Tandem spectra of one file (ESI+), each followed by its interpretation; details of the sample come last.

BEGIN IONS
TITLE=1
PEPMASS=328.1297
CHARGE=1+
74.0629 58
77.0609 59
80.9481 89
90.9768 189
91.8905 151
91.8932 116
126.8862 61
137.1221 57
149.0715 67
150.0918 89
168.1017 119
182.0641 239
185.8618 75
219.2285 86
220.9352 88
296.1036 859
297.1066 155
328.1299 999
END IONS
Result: Neutral losses: CH4O to 296.1036. By mass alone: 150.0918 C9H12NO+. RT = 3.4 min

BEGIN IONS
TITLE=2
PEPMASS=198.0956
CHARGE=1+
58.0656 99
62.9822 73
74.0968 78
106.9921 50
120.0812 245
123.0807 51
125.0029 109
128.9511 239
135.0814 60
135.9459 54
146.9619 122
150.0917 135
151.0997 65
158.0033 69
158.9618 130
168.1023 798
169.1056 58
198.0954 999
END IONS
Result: Neutral losses: CH4S to 150.0917. By mass alone: 150.0917 C9H12NO+, 123.0807 C8H11O+, 120.0812 C8H10N+, 74.0968 C4H12N+, 58.0656 C3H8N+. Possible markers: 120.0812 (phenylalanine immonium). RT = 2.4 min

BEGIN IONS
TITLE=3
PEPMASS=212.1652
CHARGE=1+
67.0547 335 C5H7+ (C7H15NO2 lost)
69.0703 456 C5H9+ (C7H13NO2 lost)
73.0401 859
81.0702 586 C6H9+ (C6H13NO2 lost)
83.0859 548 C6H11+ (C6H11NO2 lost)
93.0701 438 C7H9+ (C5H13NO2 lost)
95.0857 360 C7H11+ (C5H11NO2 lost)
97.0652 305 C6H9O+ (C6H13NO lost)
97.1014 421 C7H13+ (C5H9NO2 lost)
107.0858 495 C8H11+ (C4H11NO2 lost)
121.1018 306 C9H13+ (C3H9NO2 lost)
126.1284 340 C8H16N+ (C4H6O2 lost)
135.1174 277 C10H15+ (C2H7NO2 lost)
141.1392 279
149.1328 721 C11H17+ (CH5NO2 lost)
166.1594 620 C11H20N+ (CH2O2 lost)
170.1909 281
212.1650 999 precursor
END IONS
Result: The ion is C12H22NO2+. RT = 3.5 min

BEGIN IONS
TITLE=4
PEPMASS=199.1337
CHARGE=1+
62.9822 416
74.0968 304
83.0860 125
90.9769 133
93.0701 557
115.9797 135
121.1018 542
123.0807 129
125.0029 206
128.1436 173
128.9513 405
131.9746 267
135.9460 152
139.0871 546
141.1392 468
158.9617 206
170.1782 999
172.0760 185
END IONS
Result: By mass alone: 141.1392 C8H17N2+, 139.0871 C7H11N2O+, 123.0807 C8H11O+, 121.1018 C9H13+, 93.0701 C7H9+, 83.0860 C6H11+, 74.0968 C4H12N+. RT = 4.0 min

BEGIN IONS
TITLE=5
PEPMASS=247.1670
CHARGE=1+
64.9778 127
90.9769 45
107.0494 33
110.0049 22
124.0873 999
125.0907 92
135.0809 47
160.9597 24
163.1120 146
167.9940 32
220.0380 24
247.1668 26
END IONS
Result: Possibly a dimer of the ion at 124.0873. By mass alone: 124.0873 C6H10N3+. RT = 6.0 min

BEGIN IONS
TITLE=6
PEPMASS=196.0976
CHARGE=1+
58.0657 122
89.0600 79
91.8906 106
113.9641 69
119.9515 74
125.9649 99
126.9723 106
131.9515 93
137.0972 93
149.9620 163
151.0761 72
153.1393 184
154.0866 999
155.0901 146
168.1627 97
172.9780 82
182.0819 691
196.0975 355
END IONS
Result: Neutral losses: C2H2O to 154.0866. By mass alone: 154.0866 C8H12NO2+, 151.0761 C9H11O2+, 89.0600 C4H9O2+, 58.0657 C3H8N+. Formula candidates: C10H14NO3+, score 0.30. RT = 2.8 min

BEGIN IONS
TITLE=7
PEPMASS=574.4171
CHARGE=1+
59.0497 999 C3H7O+
61.9947 79
79.9861 71
89.0599 317 C4H9O2+
89.0784 75
101.0600 125 C5H9O2+
103.0756 350 C5H11O2+
111.0002 74
125.8547 73
133.0863 110 C6H13O3+
144.8997 73
147.1024 139 C7H15O3+
196.9860 91
202.8085 78
486.2923 76
512.9299 87
559.3079 95
END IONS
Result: C27H60NO11+; most likely C27H56O11 as [M+NH4]+. No structure assigned. Likely class: Organooxygen compounds. RT = 3.7 min

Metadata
Organism: Homo sapiens
Instrument: Q Exactive
Study design: Untargeted LC-MS metabolomics of human serum samples from a large collection. The runs include serum samples, blanks and pooled QC mixes across several plates, with no defined comparison groups.
Material: serum
Title: U19 T1000 Serum Untargeted Metabolomics
